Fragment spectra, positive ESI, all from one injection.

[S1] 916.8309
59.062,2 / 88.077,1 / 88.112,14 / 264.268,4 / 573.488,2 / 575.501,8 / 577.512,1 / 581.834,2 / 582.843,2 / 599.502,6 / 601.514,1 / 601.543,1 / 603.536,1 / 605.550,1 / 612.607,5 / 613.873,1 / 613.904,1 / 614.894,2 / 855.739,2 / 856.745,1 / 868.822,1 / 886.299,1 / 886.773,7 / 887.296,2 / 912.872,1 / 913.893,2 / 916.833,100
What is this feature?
Ion formula probably C58H110NO6+. Likely class: Glycerolipids. Estimated probability 0.80. Eluted at 615 s.
Peaks:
  916.833: C58H110NO6+ precursor
  612.607: C42H78NO+
  605.550: C39H73O4+
  603.536: C39H71O4+
  601.543: C36H73O6+
  601.514: C39H69O4+
  575.501: C37H67O4+
  573.488: C37H65O4+
  264.268: C18H34N+

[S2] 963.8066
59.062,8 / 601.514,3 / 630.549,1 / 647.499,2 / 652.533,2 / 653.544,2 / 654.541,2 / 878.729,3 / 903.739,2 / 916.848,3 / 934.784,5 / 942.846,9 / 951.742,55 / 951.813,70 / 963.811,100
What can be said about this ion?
Ion formula probably C61H107N2O6+. Another ion of the same compound would help confirm this. Estimated probability 0.86. Eluted at 616 s.
Peaks:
  963.811: C61H107N2O6+ precursor
  934.784: C60H104NO6+ (CH3N lost)
  59.062: C2H7N2+

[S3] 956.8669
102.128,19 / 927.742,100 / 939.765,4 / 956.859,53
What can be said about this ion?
Ion formula probably C61H114NO6+. Some main peaks are unassigned, so the spectrum may be mixed. Eluted at 619 s.

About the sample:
Organism: Mus musculus
Sample: treatment: maternal Mediterranean diet plus BPA; material: plasma; time: 10 months
Project: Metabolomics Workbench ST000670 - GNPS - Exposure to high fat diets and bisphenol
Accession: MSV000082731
